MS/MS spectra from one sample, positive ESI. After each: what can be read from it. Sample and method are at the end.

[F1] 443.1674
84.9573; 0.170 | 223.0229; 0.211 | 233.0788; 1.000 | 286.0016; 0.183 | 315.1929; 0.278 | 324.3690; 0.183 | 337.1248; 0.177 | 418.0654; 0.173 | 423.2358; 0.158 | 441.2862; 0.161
Best ion formula, uncertain: C22H28NaO8+. Some main peaks are unassigned, so the spectrum may be mixed. Retention time: 1.8 min.

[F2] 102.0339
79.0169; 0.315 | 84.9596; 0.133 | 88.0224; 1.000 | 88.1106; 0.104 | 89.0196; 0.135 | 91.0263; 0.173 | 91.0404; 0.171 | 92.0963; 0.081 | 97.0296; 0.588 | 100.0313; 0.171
Formula: undetermined. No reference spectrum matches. Retention time: 2.3 min.

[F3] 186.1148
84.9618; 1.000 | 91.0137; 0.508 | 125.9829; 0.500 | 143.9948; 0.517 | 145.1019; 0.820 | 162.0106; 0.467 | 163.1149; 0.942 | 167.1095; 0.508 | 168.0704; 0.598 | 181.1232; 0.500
Small ions: 145.1019 C11H13+. Formula: undetermined. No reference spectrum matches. Retention time: 3.0 min.

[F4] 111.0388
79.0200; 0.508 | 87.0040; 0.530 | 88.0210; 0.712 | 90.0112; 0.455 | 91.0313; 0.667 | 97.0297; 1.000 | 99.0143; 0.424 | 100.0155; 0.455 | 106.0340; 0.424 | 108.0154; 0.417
Neutral losses: HF to 91.0313. Formula: undetermined. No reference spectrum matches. Retention time: 3.3 min.

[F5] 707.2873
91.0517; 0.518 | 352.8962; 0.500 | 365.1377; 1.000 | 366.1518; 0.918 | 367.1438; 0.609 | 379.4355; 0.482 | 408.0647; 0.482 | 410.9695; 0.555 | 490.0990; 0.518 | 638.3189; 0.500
Best ion formula, uncertain: C40H44NaO10+. Another ion of the same compound would help confirm this. Retention time: 3.6 min.

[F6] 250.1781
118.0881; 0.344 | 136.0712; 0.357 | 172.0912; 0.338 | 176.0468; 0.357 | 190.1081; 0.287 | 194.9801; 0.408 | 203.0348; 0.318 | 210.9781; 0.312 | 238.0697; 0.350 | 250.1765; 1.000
Best ion formula, uncertain: C13H25NNaO2+. Another ion of the same compound would help confirm this. Some main peaks are unassigned, so the spectrum may be mixed. Retention time: 4.6 min.

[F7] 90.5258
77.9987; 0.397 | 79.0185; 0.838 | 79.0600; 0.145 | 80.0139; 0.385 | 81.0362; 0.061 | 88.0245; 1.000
Formula: undetermined. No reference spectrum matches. Retention time: 6.0 min.

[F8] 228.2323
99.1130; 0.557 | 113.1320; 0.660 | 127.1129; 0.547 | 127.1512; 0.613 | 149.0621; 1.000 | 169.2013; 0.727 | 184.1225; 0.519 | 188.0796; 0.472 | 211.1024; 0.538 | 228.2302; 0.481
Small ions: 127.1129 C8H15O+, 113.1320 C8H17+. Formula: undetermined. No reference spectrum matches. Retention time: 6.7 min.

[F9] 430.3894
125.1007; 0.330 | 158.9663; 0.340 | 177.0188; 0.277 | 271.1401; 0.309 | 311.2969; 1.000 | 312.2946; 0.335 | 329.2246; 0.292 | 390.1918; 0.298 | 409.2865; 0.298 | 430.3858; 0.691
Best ion formula, uncertain: C25H52NO4+. Some main peaks are unassigned, so the spectrum may be mixed. Retention time: 6.8 min.

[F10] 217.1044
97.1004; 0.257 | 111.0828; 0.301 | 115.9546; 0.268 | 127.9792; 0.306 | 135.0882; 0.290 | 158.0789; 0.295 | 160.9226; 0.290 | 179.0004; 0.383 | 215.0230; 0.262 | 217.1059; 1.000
Small ions: 97.1004 C7H13+. Formula: undetermined. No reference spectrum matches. Retention time: 6.9 min.

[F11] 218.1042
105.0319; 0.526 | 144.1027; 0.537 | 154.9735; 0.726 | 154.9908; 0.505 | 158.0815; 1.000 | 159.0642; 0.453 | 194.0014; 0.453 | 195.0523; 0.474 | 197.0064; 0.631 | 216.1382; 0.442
Neutral losses: C2H4O2 to 158.0815, C2H2O3 to 144.1027. Formula: undetermined. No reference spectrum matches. Retention time: 7.0 min.

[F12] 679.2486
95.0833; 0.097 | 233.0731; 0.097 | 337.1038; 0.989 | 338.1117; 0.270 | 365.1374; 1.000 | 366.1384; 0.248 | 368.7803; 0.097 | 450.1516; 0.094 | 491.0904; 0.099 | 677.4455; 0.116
Best ion formula, uncertain: C35H35N8O5S+. Estimated probability 0.57. Retention time: 7.4 min.
Chance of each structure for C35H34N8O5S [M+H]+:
  [C-]#[N+]C(=Cc1cc2c(s1)-c1ccc(N(C)CCOC(=O)NCc3ccc(COc4nc(N)nc5nc[nH]c45)cc3)cc1C2(C)C)C(=O)OC 0.22
  COC(=O)C(C#N)=Cc1cc2c(s1)-c1ccc(N(C)CCOC(=O)NCc3ccc(COc4nc(N)nc5nc[nH]c45)cc3)cc1C2(C)C 0.11
  not listed 0.67

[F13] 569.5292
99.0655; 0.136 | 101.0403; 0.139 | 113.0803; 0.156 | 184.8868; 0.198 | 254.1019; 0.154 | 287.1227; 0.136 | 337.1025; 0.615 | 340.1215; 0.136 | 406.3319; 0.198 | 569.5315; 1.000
Small ions: 99.0655 C3H7N4+. Formula: undetermined. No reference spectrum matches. Retention time: 7.8 min.

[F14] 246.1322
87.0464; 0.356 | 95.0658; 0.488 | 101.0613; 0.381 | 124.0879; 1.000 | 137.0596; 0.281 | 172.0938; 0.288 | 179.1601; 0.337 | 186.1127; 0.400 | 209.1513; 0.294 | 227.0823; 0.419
Formula: undetermined. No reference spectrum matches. Retention time: 8.1 min.

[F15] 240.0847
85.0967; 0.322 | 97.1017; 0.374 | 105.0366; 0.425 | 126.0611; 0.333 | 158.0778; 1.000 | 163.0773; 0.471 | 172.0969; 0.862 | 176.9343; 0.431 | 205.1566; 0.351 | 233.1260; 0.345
Formula: undetermined. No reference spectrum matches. Retention time: 8.2 min.

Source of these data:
Source: Homo sapiens
Instrument: maXis (Bruker Daltonics maXis series)
Preparation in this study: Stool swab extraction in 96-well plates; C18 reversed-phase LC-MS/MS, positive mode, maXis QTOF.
This injection: material: human stool
Dataset: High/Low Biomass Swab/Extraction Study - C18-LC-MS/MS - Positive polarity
